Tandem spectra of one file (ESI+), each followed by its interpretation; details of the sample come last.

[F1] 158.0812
LARGE: [158.0812 [C7H12NO3+ (precursor)]; 100.0757 [C5H10NO+ (loss of C2H2O2)]; 112.0758 [C6H10NO+ (loss of CH2O2)]; 113.9638; 98.0601 [C5H8NO+ (loss of C2H4O2)]; 140.0708 [C7H10NO2+ (loss of H2O)]; 128.9509; 106.9920; 125.0027; 55.9348; 135.9456; 84.0445 [C4H6NO+ (loss of C3H6O2)]]
SMALL: [131.9745; 97.0076; 72.9373; 90.9477; 146.9615; 107.9504; 78.9972; 88.9685; 111.9684; 113.0791; 141.9588; 130.0865 [C6H12NO2+ (loss of CO)]; 101.0598 [C5H9O2+ (loss of C2H3NO)]; 125.9611; 112.1121; 153.9559]
Assignment: Ion C7H12NO3+, likely [M+H]+ of C7H11NO3; structure open. tR 0.6 min.
Possible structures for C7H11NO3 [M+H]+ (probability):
- N-acetylproline, CC(=O)N1CCCC1C(=O)O 0.14
- none of these 0.86

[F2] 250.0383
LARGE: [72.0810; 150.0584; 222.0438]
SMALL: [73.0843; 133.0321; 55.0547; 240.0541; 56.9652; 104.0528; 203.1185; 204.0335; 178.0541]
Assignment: Mass differences fit CO to 222.0438. Tentative formulas, best first: C8H12NO6S+ 0.79. If right, neutral C8H11NO6S, [M+H]+. If C8H12NO6S+: fragments: 222.0438 C7H12NO5S+, 150.0584 C5H12NO2S+, 133.0321 C5H9O2S+, 104.0528 C4H10NS+, 72.0810 C4H10N+, 55.0547 C4H7+. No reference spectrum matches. tR 0.6 min.

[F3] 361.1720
LARGE: [86.0964 [C5H12N+]; 200.1397 [C9H18N3O2+]; 84.0809 [C5H10N+]; 120.0655 [C4H10NO3+]; 183.1132 [C9H15N2O2+]; 228.1341 [C10H18N3O3+]; 70.0653 [C4H8N+]]
SMALL: [72.0810 [C4H10N+]; 74.0603 [C3H8NO+]; 196.1446 [C10H18N3O+]; 215.1391 [C10H19N2O3+]; 129.1024 [C6H13N2O+]; 116.0706 [C5H10NO2+]; 155.1176 [C8H15N2O+]; 88.0393 [C3H6NO2+]; 102.0547 [C4H8NO2+]; 187.1442 [C9H19N2O2+]; 84.0444 [C4H6NO+]; 134.0448 [C4H8NO4+]; 201.1430; 222.0438; 230.1127; 88.0754 [C4H10NO+]; 138.0914 [C8H12NO+]; 343.1978; 199.0708 [C8H11N2O4+]; 210.0492; 198.0877 [C8H12N3O3+]]
Assignment: Ion C14H25N4O7+, likely [M+H]+ of C14H24N4O7; structure open. tR 0.5 min.

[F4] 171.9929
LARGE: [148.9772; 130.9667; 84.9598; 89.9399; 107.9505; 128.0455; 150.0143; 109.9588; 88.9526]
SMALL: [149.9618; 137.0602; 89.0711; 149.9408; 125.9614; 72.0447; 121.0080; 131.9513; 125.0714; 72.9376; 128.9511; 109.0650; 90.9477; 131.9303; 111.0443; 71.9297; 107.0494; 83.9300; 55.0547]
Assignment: Likely inorganic or metal-containing ion. tR 0.8 min.

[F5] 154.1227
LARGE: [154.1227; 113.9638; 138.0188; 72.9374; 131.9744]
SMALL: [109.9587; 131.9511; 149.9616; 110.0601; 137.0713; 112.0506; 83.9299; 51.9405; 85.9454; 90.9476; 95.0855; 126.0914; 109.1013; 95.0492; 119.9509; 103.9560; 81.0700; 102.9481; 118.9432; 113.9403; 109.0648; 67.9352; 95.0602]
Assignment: Likely inorganic or metal-containing ion. A better scan would help confirm this. tR 0.7 min.

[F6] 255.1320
LARGE: [255.1318 [C10H20N2NaO4+ (precursor)]; 195.1132 [C10H15N2O2+ (loss of H5NaO2)]; 89.0597 [C4H9O2+]; 239.1488; 133.0862 [C6H13O3+]; 238.1180; 142.0477 [C4H9NNaO3+]; 84.0810 [C5H10N+]; 87.0442 [C4H7O2+]; 211.1061 [C8H16N2NaO3+ (loss of C2H4O)]; 84.9599]
SMALL: [210.1127; 232.9280; 213.9228; 126.0552 [C6H8NO2+]; 70.0655 [C4H8N+]; 176.9336; 115.0390 [C5H7O3+]; 196.1169; 137.0599 [C8H9O2+]; 181.0859 [C10H13O3+ (loss of H7N2NaO)]; 195.0658; 85.0649 [C5H9O+]; 239.1226; 241.7700; 186.9227; 204.9342; 250.9355]
Assignment: Best ion formula, uncertain: C10H20N2NaO4+. A better scan would help confirm this. tR 0.7 min.

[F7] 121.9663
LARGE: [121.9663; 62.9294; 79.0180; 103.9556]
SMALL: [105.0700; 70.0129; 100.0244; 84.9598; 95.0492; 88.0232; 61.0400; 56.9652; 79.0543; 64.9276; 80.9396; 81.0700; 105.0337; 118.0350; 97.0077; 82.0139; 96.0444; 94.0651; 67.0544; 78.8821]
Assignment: Mass differences fit H2O to 103.9556. No confident formula. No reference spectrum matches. tR 0.8 min.

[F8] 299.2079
LARGE: [254.1498 [C12H20N3O3+ (loss of C2H7N)]; 195.1132 [C10H15N2O2+]; 89.0597; 133.0862; 194.1291 [C10H16N3O+]; 283.1743; 212.1394 [C10H18N3O2+ (loss of C4H9NO)]]
SMALL: [255.1536; 273.0535; 70.0654 [C4H8N+]; 87.0441 [C4H7O2+]; 196.1166; 86.0965 [C5H12N+]; 211.9765; 164.9301; 238.1191; 177.1124; 84.0809 [C5H10N+]; 114.0664; 72.0812; 85.0649; 250.2505; 203.0920; 104.1401]
Assignment: Best ion formula, uncertain: C14H27N4O3+. tR 0.8 min.

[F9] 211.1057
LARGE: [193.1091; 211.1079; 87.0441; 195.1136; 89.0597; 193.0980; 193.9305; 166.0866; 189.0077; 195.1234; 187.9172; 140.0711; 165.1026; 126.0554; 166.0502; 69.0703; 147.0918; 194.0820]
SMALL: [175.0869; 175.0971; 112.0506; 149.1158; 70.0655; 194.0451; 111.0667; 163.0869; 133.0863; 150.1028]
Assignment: The ion is C8H16N2NaO3+. A better scan would help confirm this. tR 0.6 min.

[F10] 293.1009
LARGE: [120.0809 [C8H10N+]; 293.0988 [C11H18KN4O3+ (precursor)]; 84.0808 [C5H10N+]; 70.0656 [C4H8N+]]
SMALL: [148.0609; 247.1079; 72.0811 [C4H10N+]; 86.0966 [C5H12N+]; 138.0550 [C7H8NO2+]; 129.1026 [C6H13N2O+]; 85.0650 [C5H9O+]; 130.0867 [C6H12NO2+]; 111.0442 [C6H7O2+]; 247.1446; 130.0502 [C5H8NO3+]; 71.9837; 126.0554 [C6H8NO2+]; 132.1027 [C6H14NO2+]; 144.0658 [C6H10NO3+]; 83.0953; 53.0200; 86.0602 [C4H8NO+]]
Assignment: Best ion formula, uncertain: C11H18KN4O3+. Another ion of the same compound would help confirm this. tR 0.6 min.

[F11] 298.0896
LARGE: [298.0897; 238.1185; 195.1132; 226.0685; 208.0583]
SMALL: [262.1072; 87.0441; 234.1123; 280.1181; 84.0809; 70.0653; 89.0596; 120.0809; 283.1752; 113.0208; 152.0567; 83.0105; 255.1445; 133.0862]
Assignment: Best ion formula, uncertain: C11H17NNaO7+. Another ion of the same compound would help confirm this. tR 0.5 min.

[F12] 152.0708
LARGE: [152.0707 [C8H10NO2+ (precursor)]; 110.0601 [C6H8NO+ (loss of C2H2O)]; 128.0194]
SMALL: [100.0243; 130.0171; 111.0634; 110.0088; 129.0199; 107.9599; 82.0139; 134.0603; 89.0597; 105.0034]
Assignment: [M+H]+ of C8H9NO2, probably Acetaminophen, CC(=O)Nc1ccc(O)cc1. Likely class: Phenols. tR 0.8 min.
Possible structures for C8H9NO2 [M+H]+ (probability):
- Acetaminophen, CC(=O)Nc1ccc(O)cc1 0.80
- none of these 0.20

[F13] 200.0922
LARGE: [154.0864 [C8H12NO2+ (loss of CH2O2)]; 128.9510; 200.0921 [C9H14NO4+ (precursor)]; 131.9745]
SMALL: [126.0915 [C7H12NO+ (loss of C2H2O3)]; 159.9692; 155.0897; 158.9614; 135.9457; 146.9615; 182.0814 [C9H12NO3+ (loss of H2O)]; 115.9795; 88.9685; 130.0504 [C5H8NO3+ (loss of C4H6O)]; 55.9348; 84.0445; 177.9800; 155.9748]
Assignment: Best ion formula, uncertain: C9H14NO4+. tR 0.6 min.

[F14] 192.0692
LARGE: [132.0480 [C5H10NOS+ (loss of C2H4O2)]; 86.0601 [C4H8NO+]; 107.9599; 133.0320 [C5H9O2S+ (loss of C2H5NO)]; 128.0194; 105.0006 [C3H5O2S+ (loss of C4H9NO)]; 55.0183 [C3H3O+]; 151.0292; 105.9630]
SMALL: [151.9498; 123.9645; 59.0496 [C3H7O+]; 170.9731; 87.0441 [C4H7O2+]; 169.0397; 174.0585 [C7H12NO2S+ (loss of H2O)]; 102.0372 [C4H8NS+ (loss of C3H6O3)]; 149.9528; 169.9603; 110.0088; 108.9608; 114.0373 [C5H8NS+ (loss of C2H6O3)]; 115.0214 [C5H7OS+ (loss of C2H7NO2)]; 141.9705; 105.9536; 134.0354; 175.1233]
Assignment: [M+H]+ of C7H13NO3S; best candidate, uncertain: 3-(2-acetamidoethylsulfanyl)propanoic acid, CC(=O)NCCSCCC(=O)O. Likely class: Carboxylic acids and derivatives. tR 0.8 min.
Possible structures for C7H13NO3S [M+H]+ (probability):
- 3-(2-acetamidoethylsulfanyl)propanoic acid, CC(=O)NCCSCCC(=O)O 0.68
- none of these 0.32

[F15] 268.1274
LARGE: [137.1076 [C8H13N2+]; 85.0649 [C5H9O+]; 268.1275 [C10H19N3NaO4+ (precursor)]; 123.0442 [C7H7O2+]; 84.0808 [C5H10N+]; 148.0970 [C6H14NO3+]; 221.1650; 164.0707 [C9H10NO2+]; 251.1021; 223.1435; 249.0868]
SMALL: [73.0287 [C3H5O2+]; 181.1084; 67.0545 [C5H7+]; 206.1176; 183.8269; 146.0971 [C10H12N+]; 234.1130; 222.1127; 72.0810 [C4H10N+]; 92.9563; 118.9068]
Assignment: Ion C10H19N3NaO4+, likely [M+Na]+ of C10H19N3O4; structure open. Another ion of the same compound would help confirm this. tR 0.7 min.

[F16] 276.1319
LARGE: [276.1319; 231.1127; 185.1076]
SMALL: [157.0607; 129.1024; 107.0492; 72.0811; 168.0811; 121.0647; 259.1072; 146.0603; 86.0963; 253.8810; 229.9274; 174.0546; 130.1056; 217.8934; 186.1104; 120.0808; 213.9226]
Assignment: The ion is C12H19N3NaO3+. Another ion of the same compound would help confirm this. tR 0.8 min.

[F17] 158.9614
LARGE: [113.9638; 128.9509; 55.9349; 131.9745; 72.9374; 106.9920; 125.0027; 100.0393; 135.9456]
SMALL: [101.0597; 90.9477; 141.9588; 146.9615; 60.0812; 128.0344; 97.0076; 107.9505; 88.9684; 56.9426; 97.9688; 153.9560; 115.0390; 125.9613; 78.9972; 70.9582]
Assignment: Likely inorganic or metal-containing ion. tR 0.7 min.

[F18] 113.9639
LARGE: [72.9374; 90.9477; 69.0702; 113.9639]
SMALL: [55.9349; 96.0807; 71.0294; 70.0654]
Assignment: Reads as iron adduct ion (FeC2H4NO+). tR 0.8 min.

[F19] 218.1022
LARGE: [130.0501 [C5H8NO3+ (loss of C4H8O2)]; 148.0606 [C5H10NO4+ (loss of C4H6O)]; 84.0445 [C4H6NO+]; 172.9521; 102.0550 [C4H8NO2+]; 154.9416; 176.9720]
SMALL: [172.1332; 218.1012 [C9H16NO5+ (precursor)]; 132.1020 [C6H14NO2+ (loss of C3H2O3)]; 112.0758 [C6H10NO+]; 72.0810 [C4H10N+]; 136.9315; 60.0448 [C2H6NO+]; 194.9735; 71.0495 [C4H7O+]; 90.0549 [C3H8NO2+]; 160.0757; 172.0969 [C8H14NO3+ (loss of CH2O2)]; 155.0703 [C8H11O3+ (loss of CH5NO2)]; 128.9508; 200.0918 [C9H14NO4+ (loss of H2O)]; 79.9322; 117.9778 [C2NO5+]; 175.9937; 202.0531; 127.0390 [C6H7O3+ (loss of C3H9NO2)]; 70.8836]
Assignment: [M+H]+ of C9H15NO5; best candidate, uncertain: 2-(butanoylamino)pentanedioic acid, CCCC(=O)NC(CCC(=O)O)C(=O)O. Likely class: Carboxylic acids and derivatives. tR 0.8 min.
Possible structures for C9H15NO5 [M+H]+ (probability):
- 2-(butanoylamino)pentanedioic acid, CCCC(=O)NC(CCC(=O)O)C(=O)O 0.63
- none of these 0.37

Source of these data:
Sample origin: Homo sapiens
Mass spectrometer: Q Exactive
Preparation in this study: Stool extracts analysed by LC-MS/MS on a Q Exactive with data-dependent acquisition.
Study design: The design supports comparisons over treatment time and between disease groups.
Sample: clinical group: ulcerative colitis; time: week 6; material: feces
Data set: Untargeted Metabolomics Samples UCSD
